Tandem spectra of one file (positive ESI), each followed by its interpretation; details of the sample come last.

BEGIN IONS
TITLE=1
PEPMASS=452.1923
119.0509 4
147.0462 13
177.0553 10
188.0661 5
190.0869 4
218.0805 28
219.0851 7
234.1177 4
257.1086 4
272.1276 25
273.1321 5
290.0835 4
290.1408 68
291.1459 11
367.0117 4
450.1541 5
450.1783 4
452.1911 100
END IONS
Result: Tentative composition C22H30NO9+. This scan alone may not settle the call. Elutes at 96 s.

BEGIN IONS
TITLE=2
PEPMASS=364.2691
109.0285 6 C6H5O2+
135.0461 7
145.0605 6
147.0817 8 C10H11O+
177.0562 8
190.0208 6
193.0920 7
278.9783 6
318.1074 8
328.2475 11
344.2538 7
345.0432 8
346.2196 8
346.2605 100 C18H36NO5+ (loss of H2O)
347.2578 8
362.1519 7
362.2586 7
364.2688 49 C18H38NO6+ (precursor)
END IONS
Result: Tentative composition C18H38NO6+. This scan alone may not settle the call. Elutes at 101 s.

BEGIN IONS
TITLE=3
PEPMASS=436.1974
85.0288 6 C4H5O2+
105.0288 3
144.0842 5
161.1360 4
172.0760 4 C11H10NO+
190.0863 22 C11H12NO2+
191.0937 3
193.0583 4
202.0872 33 C12H12NO2+
219.1778 3
225.1138 3
227.0911 4 C11H15O5+
256.0950 3
256.1334 56 C16H18NO2+
257.1371 11
258.1120 5 C15H16NO3+
274.1454 25
436.1965 100 C22H30NO8+ (precursor)
END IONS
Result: Tentative composition C22H30NO8+. Elutes at 103 s.

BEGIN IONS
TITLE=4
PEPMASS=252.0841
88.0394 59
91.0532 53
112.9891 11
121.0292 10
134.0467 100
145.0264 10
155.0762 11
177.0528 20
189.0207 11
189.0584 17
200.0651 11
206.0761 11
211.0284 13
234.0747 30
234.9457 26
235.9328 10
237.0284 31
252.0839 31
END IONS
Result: Precursor loses C2H5NO2 to 177.0528. By mass alone: 134.0467 C5H4N5+, 88.0394 C3H6NO2+. Elutes at 107 s.

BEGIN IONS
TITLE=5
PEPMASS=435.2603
85.0285 11 C4H5O2+
149.0953 20
152.1055 8
161.1325 38 C12H17+
162.1397 10
163.1156 9
177.0557 11 C10H9O3+
179.1442 24 C12H19O+
191.1111 8
191.1805 13 C14H23+
201.1643 31 C15H21+
207.0654 45 C11H11O4+
209.0827 12
219.1754 77 C15H23O+
220.1785 21
237.1860 100 C15H25O2+
238.1893 14
357.0848 9
END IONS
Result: C21H39O9+; most likely C21H38O9 as [M+H]+. No structure assigned. Elutes at 107 s.

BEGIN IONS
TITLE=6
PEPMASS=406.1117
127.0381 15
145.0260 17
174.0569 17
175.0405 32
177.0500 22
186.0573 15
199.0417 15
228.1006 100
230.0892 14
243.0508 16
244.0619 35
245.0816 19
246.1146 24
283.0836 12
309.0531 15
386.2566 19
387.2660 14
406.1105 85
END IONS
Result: Tentative composition C17H21NNaO9+. This ion alone may not settle the call. Elutes at 108 s.

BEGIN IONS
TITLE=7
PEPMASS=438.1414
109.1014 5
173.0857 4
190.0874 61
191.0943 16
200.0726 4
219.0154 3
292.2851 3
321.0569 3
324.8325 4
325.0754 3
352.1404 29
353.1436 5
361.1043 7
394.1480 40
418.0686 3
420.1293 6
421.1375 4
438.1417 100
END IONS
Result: Precursor loses C3H2O3 to 352.1404. By mass alone: 109.1014 C8H13+. Elutes at 110 s.

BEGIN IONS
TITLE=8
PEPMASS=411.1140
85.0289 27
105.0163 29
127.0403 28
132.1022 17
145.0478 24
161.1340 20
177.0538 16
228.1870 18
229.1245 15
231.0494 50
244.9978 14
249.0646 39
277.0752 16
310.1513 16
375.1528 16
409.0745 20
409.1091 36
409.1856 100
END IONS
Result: Precursor loses C6H12O6 to 231.0494. By mass alone: 132.1022 C6H14NO2+, 85.0289 C4H5O2+. Elutes at 111 s.

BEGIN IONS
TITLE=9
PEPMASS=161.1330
81.0695 4 C6H9+ (loss of C6H8)
85.0660 1
93.0698 4 C7H9+ (loss of C5H8)
95.0845 1
98.9733 1
105.0384 1
105.0697 21 C8H9+ (loss of C4H8)
107.0857 1 C8H11+ (loss of C4H6)
119.0849 12 C9H11+ (loss of C3H6)
120.0839 1
125.9861 1
133.1026 4
141.9599 2
159.1139 1
161.1333 100 C12H17+ (precursor)
END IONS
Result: The ion is C12H17+. This scan alone may not settle the call. Elutes at 112 s.

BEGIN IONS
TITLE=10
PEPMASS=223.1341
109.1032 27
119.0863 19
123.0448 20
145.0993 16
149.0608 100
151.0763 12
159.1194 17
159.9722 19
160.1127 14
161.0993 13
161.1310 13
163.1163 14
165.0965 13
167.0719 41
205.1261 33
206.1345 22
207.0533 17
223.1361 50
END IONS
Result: Precursor loses C4H8 to 167.0719. By mass alone: 160.1127 C11H14N+, 119.0863 C9H11+. Elutes at 113 s.

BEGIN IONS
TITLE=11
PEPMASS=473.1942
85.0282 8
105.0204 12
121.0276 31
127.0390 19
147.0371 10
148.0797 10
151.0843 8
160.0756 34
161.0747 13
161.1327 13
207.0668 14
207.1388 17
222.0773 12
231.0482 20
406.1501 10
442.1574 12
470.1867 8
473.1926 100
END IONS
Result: By mass alone: 161.1327 C12H17+, 160.0756 C10H10NO+, 127.0390 C6H7O3+, 85.0282 C4H5O2+. Elutes at 116 s.

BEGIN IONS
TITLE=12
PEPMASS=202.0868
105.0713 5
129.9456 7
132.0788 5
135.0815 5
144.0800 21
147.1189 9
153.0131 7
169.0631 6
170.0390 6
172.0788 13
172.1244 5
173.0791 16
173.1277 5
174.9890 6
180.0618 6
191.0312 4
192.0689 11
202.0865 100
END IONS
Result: The ion is C12H12NO2+. This scan alone may not settle the call. Elutes at 117 s.

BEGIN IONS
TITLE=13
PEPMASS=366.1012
113.0960 8 C7H13O+
147.0441 11 C9H7O2+
158.1115 9
175.0395 97 C10H7O3+
176.0387 12 C6H10NO3S+
177.0594 19
187.0408 10
202.1443 8
214.0881 9
217.0869 9 C13H13O3+
243.0826 8
244.0684 10
245.0803 100 C14H13O4+
248.0590 8 C9H14NO5S+
314.0979 9
323.0667 8
323.1063 13
366.1001 50 C17H20NO6S+ (precursor)
END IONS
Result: Tentative composition C17H20NO6S+. This scan alone may not settle the call. Elutes at 118 s.

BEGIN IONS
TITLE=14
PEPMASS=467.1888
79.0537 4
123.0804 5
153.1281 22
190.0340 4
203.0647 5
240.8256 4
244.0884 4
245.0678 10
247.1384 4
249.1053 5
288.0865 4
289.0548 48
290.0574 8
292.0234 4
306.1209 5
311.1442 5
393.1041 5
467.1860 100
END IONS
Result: By mass alone: 153.1281 C10H17O+, 123.0804 C8H11O+. Elutes at 118 s.

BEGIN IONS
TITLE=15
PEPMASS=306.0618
173.0480 17 C10H7NO2+•
175.0746 10
186.0543 43 C11H8NO2+
207.0704 17
214.0507 77 C12H8NO3+ (loss of C2H4O4)
215.0522 11
216.0602 10
242.0430 32 C10H10O7+•
244.0646 16
259.0971 14
260.0555 53 C13H10NO5+ (loss of CH2O2)
262.0695 15
287.0770 10
288.0510 100 C14H10NO6+ (loss of H2O)
289.0552 16
296.0859 19
304.1452 10
306.0599 70 C14H12NO7+ (precursor)
END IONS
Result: Tentative composition C14H12NO7+. This scan alone may not settle the call. Elutes at 120 s.

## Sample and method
Organism: Citrus sinensis
Mass spectrometer: maXis 4G
Preparation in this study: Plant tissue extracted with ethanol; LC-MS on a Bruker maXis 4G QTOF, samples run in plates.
Hlb disease rating: 3
Genotype: rootstock: Swingle
Strain: Hamlin
Material: Roots
Data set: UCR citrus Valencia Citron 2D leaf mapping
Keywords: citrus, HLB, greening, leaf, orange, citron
